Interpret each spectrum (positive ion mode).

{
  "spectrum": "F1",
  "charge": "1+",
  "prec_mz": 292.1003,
  "peakList": [[44.049, 999, "C2H6N+"], [77.005, 653], [58.995, 421], [55.053, 379, "C4H7+"], [57.070, 286, "C4H9+"], [69.033, 256, "C4H5O+"], [41.038, 208, "C3H5+"], [84.045, 187], [276.129, 178], [44.056, 168], [174.086, 168], [137.057, 166], [105.030, 149], [149.046, 149, "C8H7NO2+•"]]
}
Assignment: Best ion formula, uncertain: C11H18NO8+. Another ion of the same compound would help confirm this. Estimated probability 0.73. Retention time: 5.7 min. CE 20.

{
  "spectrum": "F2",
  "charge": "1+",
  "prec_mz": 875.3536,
  "peakList": [[422.210, 999], [204.084, 805, "C8H14NO5+"], [186.074, 416, "C8H12NO4+"], [219.132, 348, "C9H19N2O4+"], [875.350, 336, "precursor"], [126.053, 278, "C4H6N4O+•"], [274.090, 237, "C11H16NO7+"], [657.228, 231], [423.213, 227], [584.261, 209, "C23H42N3O14+"], [205.089, 186], [138.053, 135, "C5H6N4O+•"], [144.064, 123, "C6H10NO3+"], [366.138, 118, "C29H18+•"]]
}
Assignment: Best ion formula, uncertain: C34H59N4O22+. Estimated probability 0.58. Retention time: 5.7 min. CE 20.

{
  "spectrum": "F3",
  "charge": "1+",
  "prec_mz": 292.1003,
  "peakList": [[44.049, 999, "C2H6N+"], [77.005, 469], [43.018, 311, "C2H3O+"], [60.044, 267, "C2H6NO+"], [196.060, 228], [55.017, 204, "C3H3O+"], [45.053, 195], [41.039, 187, "C3H5+"], [58.994, 176], [94.031, 169], [122.026, 154], [137.060, 152], [60.079, 139, "C3H10N+"], [45.033, 132, "C2H5O+"]]
}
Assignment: Best ion formula, uncertain: C11H18NO8+. Estimated probability 0.66. Retention time: 5.7 min. CE 20.
Structure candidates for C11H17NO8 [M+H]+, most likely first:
5-N-Acetyl-2-deoxy-2,3-didehydro-neuraminic acid, CC(=O)NC1C(O)C=C(C(=O)O)OC1C(O)C(O)CO (0.46)
none of these (0.54)

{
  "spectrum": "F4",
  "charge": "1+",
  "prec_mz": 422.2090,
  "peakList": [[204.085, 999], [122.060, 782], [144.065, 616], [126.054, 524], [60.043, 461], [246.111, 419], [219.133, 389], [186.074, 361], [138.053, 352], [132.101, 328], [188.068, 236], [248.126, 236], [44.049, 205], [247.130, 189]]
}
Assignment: Losses from the precursor: C8H13NO5 to 219.133. Low-mass fragments fit 144.065 C6H10NO3+, 132.101 C6H14NO2+, 126.054 C6H8NO2+, 44.049 C2H6N+. Retention time: 5.7 min. CE 20.

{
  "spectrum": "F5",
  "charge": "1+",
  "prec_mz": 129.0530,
  "peakList": [[43.018, 999, "C2H3O+ (C4H6O2 lost)"], [71.953, 776], [55.053, 500, "C4H7+ (C2H2O3 lost)"], [44.020, 368], [71.941, 118]]
}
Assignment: Ion formula C6H9O3+; adduct and structure open. This scan alone may not settle the call. Estimated probability 0.92. Retention time: 5.7 min. CE 20.

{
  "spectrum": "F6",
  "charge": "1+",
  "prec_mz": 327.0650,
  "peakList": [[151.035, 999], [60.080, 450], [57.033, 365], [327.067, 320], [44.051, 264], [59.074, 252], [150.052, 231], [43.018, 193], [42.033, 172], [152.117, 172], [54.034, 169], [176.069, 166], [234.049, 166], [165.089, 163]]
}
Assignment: Best ion formula, uncertain: C12H16NaO9+. This scan alone may not settle the call. Some main peaks are unassigned, so the spectrum may be mixed. Retention time: 5.7 min. CE 20.

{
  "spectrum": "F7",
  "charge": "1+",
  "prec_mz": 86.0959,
  "peakList": [[43.059, 999], [69.070, 868, "C5H9+ (NH3 lost)"], [44.048, 590, "C2H6N+ (C3H6 lost)"], [49.917, 147]]
}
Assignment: Best ion formula, uncertain: C5H12N+. This scan alone may not settle the call. Estimated probability 0.83. Retention time: 5.7 min. CE 20.
Structure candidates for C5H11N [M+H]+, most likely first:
Piperidine, C1CCNCC1 (0.26)
none of these (0.74)

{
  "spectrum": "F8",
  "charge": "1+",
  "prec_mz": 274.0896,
  "peakList": [[140.105, 999, "C8H14NO+"], [121.027, 948, "C7H5O2+"], [43.018, 754, "C2H3O+"], [120.044, 694, "C7H6NO+"], [168.067, 677], [85.025, 626], [84.080, 610, "C5H10N+"], [232.080, 559, "C9H14NO6+ (C2H2O lost)"], [214.069, 533, "C9H12NO5+ (C2H4O2 lost)"], [55.054, 500, "C4H7+"], [155.014, 491], [185.126, 491], [122.058, 483, "C7H8NO+"], [197.045, 474]]
}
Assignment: Best ion formula, uncertain: C11H16NO7+. Estimated probability 0.66. Retention time: 5.7 min. CE 20.
Structure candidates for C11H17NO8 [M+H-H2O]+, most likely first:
5-N-Acetyl-2-deoxy-2,3-didehydro-neuraminic acid, CC(=O)NC1C(O)C=C(C(=O)O)OC1C(O)C(O)CO (0.23)
none of these (0.77)

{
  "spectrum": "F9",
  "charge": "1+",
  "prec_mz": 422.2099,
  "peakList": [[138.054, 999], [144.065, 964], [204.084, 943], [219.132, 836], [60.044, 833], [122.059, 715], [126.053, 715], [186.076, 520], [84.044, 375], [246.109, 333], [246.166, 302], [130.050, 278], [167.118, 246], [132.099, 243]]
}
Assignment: Low-mass fragments fit 138.054 C7H8NO2+, 122.059 C7H8NO+, 84.044 C4H6NO+, 60.044 C2H6NO+. Retention time: 5.7 min. CE 20.

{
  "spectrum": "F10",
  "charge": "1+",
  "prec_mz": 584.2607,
  "peakList": [[204.085, 999, "C8H14NO5+"], [126.054, 563, "C6H8NO2+"], [366.136, 548, "C14H24NO10+"], [219.131, 449], [132.100, 305], [186.075, 215, "C8H12NO4+"], [422.207, 186], [138.055, 177], [127.038, 175, "C6H7O3+"], [144.064, 173, "C6H10NO3+"], [367.140, 171], [70.065, 156, "C4H8N+"], [526.990, 147], [126.022, 145]]
}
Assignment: Best ion formula, uncertain: C23H42N3O14+. Estimated probability 0.56. Retention time: 5.7 min. CE 20.

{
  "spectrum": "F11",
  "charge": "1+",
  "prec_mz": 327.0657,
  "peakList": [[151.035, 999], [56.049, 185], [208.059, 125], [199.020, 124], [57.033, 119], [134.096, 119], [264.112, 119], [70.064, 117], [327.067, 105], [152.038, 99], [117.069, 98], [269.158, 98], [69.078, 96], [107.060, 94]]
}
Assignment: Losses from the precursor: C6H8O6 to 151.035. Low-mass fragments fit 134.096 C9H12N+, 117.069 C9H9+, 107.060 C6H7N2+, 70.064 C4H8N+, 57.033 C3H5O+, 56.049 C3H6N+. Retention time: 5.7 min. CE 20.

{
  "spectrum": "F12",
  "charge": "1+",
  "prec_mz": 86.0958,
  "peakList": [[41.039, 999, "C3H5+ (C2H7N lost)"], [44.048, 714, "C2H6N+ (C3H6 lost)"], [41.048, 614], [44.054, 571], [44.014, 342]]
}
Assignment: Ion formula C5H12N+; adduct and structure open. This scan alone may not settle the call. Estimated probability 0.98. Retention time: 5.7 min. CE 20.
Structure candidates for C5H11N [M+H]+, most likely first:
Piperidine, C1CCNCC1 (0.23)
3-methylbut-3-en-2-amine, C=C(C)C(C)N (0.05)
1-methylpyrrolidine, CN1CCCC1 (0.03)
none of these (0.69)

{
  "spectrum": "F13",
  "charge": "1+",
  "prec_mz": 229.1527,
  "peakList": [[46.065, 999, "C2H8N+"], [150.053, 600], [86.096, 395, "C5H12N+"], [70.065, 380, "C4H8N+"], [44.049, 344, "C2H6N+"], [53.038, 313, "C4H5+"], [41.039, 299, "C3H5+"], [116.068, 260], [85.040, 210, "C3H5N2O+"], [43.053, 146, "C3H7+"], [130.085, 130, "C6H12NO2+ (C5H9NO lost)"], [104.048, 128, "C7H6N+"], [100.070, 126], [113.106, 126, "C6H13N2+"]]
}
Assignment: Ion C11H21N2O3+, likely [M+H]+ of C11H20N2O3; structure open. Class: Carboxylic acids and derivatives. This scan alone may not settle the call. Estimated probability 0.87. Retention time: 5.7 min. CE 20.
Structure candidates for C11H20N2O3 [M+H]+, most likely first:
Leucylproline, CC(C)CC(N)C(=O)N1CCCC1C(=O)O (0.18)
none of these (0.82)

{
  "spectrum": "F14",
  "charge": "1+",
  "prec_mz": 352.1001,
  "peakList": [[176.069, 999, "C10H10NO2+"], [177.073, 137], [70.065, 46, "C4H8N+"], [43.060, 46], [53.039, 42, "C4H5+"], [43.019, 37], [84.079, 36], [117.032, 36], [120.080, 34], [208.041, 34], [116.016, 33], [69.070, 33], [159.088, 32], [269.111, 32]]
}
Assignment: Best ion formula, uncertain: C16H18NO8+. This scan alone may not settle the call. Estimated probability 0.73. Retention time: 5.7 min. CE 20.

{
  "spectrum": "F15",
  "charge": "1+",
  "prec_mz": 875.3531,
  "peakList": [[422.209, 999], [204.085, 690, "C8H14NO5+"], [219.132, 426, "C9H19N2O4+"], [186.074, 212, "C8H12NO4+"], [584.261, 201, "C23H42N3O14+"], [126.054, 185, "C6H8NO2+"], [875.353, 173, "precursor"], [423.211, 149], [144.064, 142, "C6H10NO3+"], [274.089, 132, "C9H14N4O6+•"], [292.101, 119, "C11H18NO8+"], [138.055, 102, "C7H8NO2+"], [366.136, 97], [168.064, 91, "C8H10NO3+"]]
}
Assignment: Best ion formula, uncertain: C34H59N4O22+. Estimated probability 0.58. Retention time: 5.7 min. CE 20.

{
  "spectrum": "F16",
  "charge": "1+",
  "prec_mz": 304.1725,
  "peakList": [[129.053, 999, "C6H9O3+"], [304.173, 418, "precursor"], [125.058, 391, "C7H9O2+"], [60.080, 251, "C3H10N+"], [43.017, 231, "C2H3O+"], [141.018, 198, "C6H5O4+"], [85.028, 184, "C4H5O2+"], [143.070, 158, "C7H11O3+"], [227.090, 149, "C11H15O5+ (C3H11NO lost)"], [245.099, 120, "C11H17O6+ (C3H9N lost)"], [57.032, 102, "C3H5O+"], [69.069, 59, "C5H9+"], [126.061, 56], [144.100, 55]]
}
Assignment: A weak lead: CAR 7:1;O2, C14H25NO6, [M+H]+. Estimated probability 0.53. Retention time: 5.7 min. CE 20.

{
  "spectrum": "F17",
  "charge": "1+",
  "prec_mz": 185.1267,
  "peakList": [[126.090, 999, "C7H12NO+ (C2H5NO lost)"], [70.065, 89, "C4H8N+"], [98.059, 80, "C5H8NO+ (C4H9NO lost)"], [41.038, 76, "C3H5+"], [43.018, 60, "C2H3O+"], [125.107, 51, "C7H13N2+ (C2H4O2 lost)"], [143.116, 51, "C7H15N2O+ (C2H2O lost)"], [69.032, 47], [72.043, 40], [185.127, 35, "precursor"], [41.045, 31], [54.032, 28], [57.067, 27], [127.105, 27]]
}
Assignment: [M+H]+ of C9H16N2O2; best candidate, uncertain: N-[3-(2-oxopyrrolidin-1-yl)propyl]acetamide, CC(=O)NCCCN1CCCC1=O. Class: Pyrrolidines. Estimated probability 0.62. Retention time: 5.7 min. CE 20.
Structure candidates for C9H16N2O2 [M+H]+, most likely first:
N-[3-(2-oxopyrrolidin-1-yl)propyl]acetamide, CC(=O)NCCCN1CCCC1=O (0.62)
1-[3-(ethenoxyamino)propyl]pyrrolidin-2-one, C=CONCCCN1CCCC1=O (0.03)
none of these (0.35)

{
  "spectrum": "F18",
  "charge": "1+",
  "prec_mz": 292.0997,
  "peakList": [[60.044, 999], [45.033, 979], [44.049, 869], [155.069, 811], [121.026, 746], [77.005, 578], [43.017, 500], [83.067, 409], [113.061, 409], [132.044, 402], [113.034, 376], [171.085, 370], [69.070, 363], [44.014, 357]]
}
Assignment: Best ion formula, uncertain: C11H18NO8+. Retention time: 5.7 min. CE 20.

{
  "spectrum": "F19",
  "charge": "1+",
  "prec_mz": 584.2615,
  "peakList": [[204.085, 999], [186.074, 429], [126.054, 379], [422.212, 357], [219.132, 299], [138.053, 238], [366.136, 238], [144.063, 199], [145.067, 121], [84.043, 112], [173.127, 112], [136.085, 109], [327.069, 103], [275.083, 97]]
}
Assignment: Losses from the precursor: C6H10O5 to 422.212. Low-mass fragments fit 173.127 C8H17N2O2+, 126.054 C6H8NO2+. Retention time: 5.7 min. CE 20.

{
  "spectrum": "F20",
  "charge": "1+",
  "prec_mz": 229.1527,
  "peakList": [[70.064, 999, "C4H8N+"], [46.065, 992, "C2H8N+"], [150.054, 658], [44.049, 517, "C2H6N+"], [41.038, 430, "C3H5+"], [43.055, 357], [141.101, 289, "C7H13N2O+ (C4H8O2 lost)"], [71.068, 245], [116.070, 221, "C5H10NO2+"], [126.091, 205, "C7H12NO+"], [60.045, 197], [55.017, 188, "C3H3O+"], [53.039, 172], [55.056, 157]]
}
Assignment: Best ion formula, uncertain: C11H21N2O3+. Class: Carboxylic acids and derivatives. Estimated probability 0.54. Retention time: 5.7 min. CE 20.

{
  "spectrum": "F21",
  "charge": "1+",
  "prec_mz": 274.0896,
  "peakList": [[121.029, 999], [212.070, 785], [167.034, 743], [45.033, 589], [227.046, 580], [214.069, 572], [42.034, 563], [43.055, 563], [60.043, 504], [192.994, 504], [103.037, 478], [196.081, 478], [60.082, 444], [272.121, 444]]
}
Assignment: Best ion formula, uncertain: C11H16NO7+. Retention time: 5.7 min. CE 20.

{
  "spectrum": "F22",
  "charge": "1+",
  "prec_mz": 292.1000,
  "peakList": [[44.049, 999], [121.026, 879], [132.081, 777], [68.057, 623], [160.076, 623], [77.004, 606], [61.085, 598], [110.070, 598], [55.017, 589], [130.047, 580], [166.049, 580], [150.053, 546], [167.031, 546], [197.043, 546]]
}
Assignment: Ion formula C11H18NO8+; adduct and structure open. Retention time: 5.7 min. CE 20.

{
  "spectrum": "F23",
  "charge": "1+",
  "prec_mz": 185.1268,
  "peakList": [[126.090, 999, "C7H12NO+ (C2H5NO lost)"], [98.058, 276, "C5H8NO+ (C4H9NO lost)"], [43.018, 220, "C2H3O+"], [41.039, 175, "C3H5+"], [127.093, 151], [70.065, 146, "C4H8N+"], [143.117, 80, "C7H15N2O+ (C2H2O lost)"], [125.105, 79], [43.055, 68, "C3H7+"], [55.054, 49, "C4H7+"], [42.033, 45, "C2H4N+"], [100.075, 39], [70.036, 37], [120.042, 36]]
}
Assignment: [M+H]+ of C9H16N2O2; best candidate, uncertain: N-[3-(2-oxopyrrolidin-1-yl)propyl]acetamide, CC(=O)NCCCN1CCCC1=O. Estimated probability 0.63. Retention time: 5.7 min. CE 20.
Structure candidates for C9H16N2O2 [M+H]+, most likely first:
N-[3-(2-oxopyrrolidin-1-yl)propyl]acetamide, CC(=O)NCCCN1CCCC1=O (0.63)
1-[3-(ethenoxyamino)propyl]pyrrolidin-2-one, C=CONCCCN1CCCC1=O (0.03)
none of these (0.34)

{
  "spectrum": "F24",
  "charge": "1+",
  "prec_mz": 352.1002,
  "peakList": [[176.069, 999, "C10H10NO2+"], [177.073, 172], [81.032, 91, "C5H5O+"], [60.044, 71, "C2H6NO+"], [57.032, 49, "C3H5O+"], [108.042, 44], [203.079, 44], [44.049, 42, "C2H6N+"], [56.050, 39], [175.061, 39], [287.063, 37], [130.048, 35], [42.034, 34], [70.066, 32]]
}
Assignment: Best ion formula, uncertain: C16H18NO8+. This scan alone may not settle the call. Estimated probability 0.73. Retention time: 5.7 min. CE 20.

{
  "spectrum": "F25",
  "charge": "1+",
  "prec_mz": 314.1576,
  "peakList": [[85.027, 999, "C4H5O2+"], [70.065, 622, "C4H8N+"], [314.156, 524, "precursor"], [60.081, 463, "C3H10N+"], [209.078, 399], [57.033, 287, "C3H5O+"], [237.073, 227, "C12H13O5+ (C3H11NO lost)"], [83.058, 209], [53.037, 187, "C4H5+"], [55.053, 187, "C4H7+"], [144.100, 168], [79.053, 160, "C6H7+"], [255.094, 154], [86.096, 150, "C5H12N+"]]
}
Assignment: Best ion formula, uncertain: C15H24NO6+. This scan alone may not settle the call. Estimated probability 0.78. Retention time: 5.7 min. CE 20.

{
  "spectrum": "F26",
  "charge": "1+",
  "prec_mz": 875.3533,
  "peakList": [[422.209, 999], [204.085, 707, "C8H14NO5+"], [219.132, 404, "C9H19N2O4+"], [126.054, 347, "C6H8NO2+"], [186.075, 261, "C8H12NO4+"], [274.089, 215, "C11H16NO7+"], [875.352, 190, "precursor"], [584.261, 121, "C23H42N3O14+"], [657.229, 119, "C25H41N2O18+"], [423.213, 108], [292.101, 95, "C11H18NO8+"], [366.135, 89], [144.065, 68, "C6H10NO3+"], [658.234, 65, "C22H44NO21+"]]
}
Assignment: Best ion formula, uncertain: C34H59N4O22+. Estimated probability 0.58. Retention time: 5.7 min. CE 20.

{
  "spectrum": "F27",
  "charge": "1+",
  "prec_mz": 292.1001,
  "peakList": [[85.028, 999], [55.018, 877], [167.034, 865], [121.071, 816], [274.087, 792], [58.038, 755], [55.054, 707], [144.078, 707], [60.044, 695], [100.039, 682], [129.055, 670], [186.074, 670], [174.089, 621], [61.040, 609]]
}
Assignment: Ion formula C11H18NO8+; adduct and structure open. Retention time: 5.7 min. CE 20.

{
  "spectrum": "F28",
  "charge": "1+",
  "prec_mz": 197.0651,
  "peakList": [[197.064, 999, "precursor"], [140.045, 993, "C5H6N3O2+ (C2H3NO lost)"], [42.034, 848, "C2H4N+"], [43.018, 486, "C2H3O+"], [71.023, 449, "C2H3N2O+"], [69.045, 267, "C3H5N2+"], [69.991, 252, "C2NO2+"], [93.057, 203, "C6H7N+•"], [125.022, 188], [67.030, 181, "C3H3N2+"], [54.021, 172], [46.039, 166], [112.050, 166, "C4H6N3O+ (C3H3NO2 lost)"], [42.021, 148]]
}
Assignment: [M+H]+ of C7H8N4O3; best candidate, uncertain: 1,7-dimethyluric acid, Cn1c(=O)[nH]c2[nH]c(=O)n(C)c2c1=O. Estimated probability 0.68. Retention time: 5.7 min. CE 20.
Structure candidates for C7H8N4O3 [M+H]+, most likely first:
1,7-dimethyluric acid, Cn1c(=O)[nH]c2[nH]c(=O)n(C)c2c1=O (0.68)
1,9-dimethyluric acid, Cn1c(=O)[nH]c2c([nH]c(=O)n2C)c1=O (0.07)
1,3-dimethyluric acid, Cn1c(=O)c2[nH]c(=O)[nH]c2n(C)c1=O (0.06)
6,8-dihydroxy-3,7-dimethylpurin-2-one, Cn1c(=O)[nH]c(=O)c2c1[nH]c(=O)n2C (0.03)
none of these (0.16)

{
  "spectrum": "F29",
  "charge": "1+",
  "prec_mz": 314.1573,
  "peakList": [[57.033, 999, "C3H5O+"], [314.158, 840, "precursor"], [60.080, 754, "C3H10N+"], [153.052, 687], [85.027, 632, "C4H5O2+"], [70.064, 497, "C4H8N+"], [209.080, 479, "C11H13O4+"], [44.050, 277, "C2H6N+"], [180.085, 240, "C6H14NO5+"], [45.034, 225, "C2H5O+"], [43.054, 191, "C3H7+"], [55.053, 188, "C4H7+"], [99.009, 185], [84.078, 179]]
}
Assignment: Best ion formula, uncertain: C15H24NO6+. This scan alone may not settle the call. Estimated probability 0.78. Retention time: 5.7 min. CE 20.

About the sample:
Sample origin: Homo sapiens
Mass spectrometer: Bruker TIMS tof MS
Study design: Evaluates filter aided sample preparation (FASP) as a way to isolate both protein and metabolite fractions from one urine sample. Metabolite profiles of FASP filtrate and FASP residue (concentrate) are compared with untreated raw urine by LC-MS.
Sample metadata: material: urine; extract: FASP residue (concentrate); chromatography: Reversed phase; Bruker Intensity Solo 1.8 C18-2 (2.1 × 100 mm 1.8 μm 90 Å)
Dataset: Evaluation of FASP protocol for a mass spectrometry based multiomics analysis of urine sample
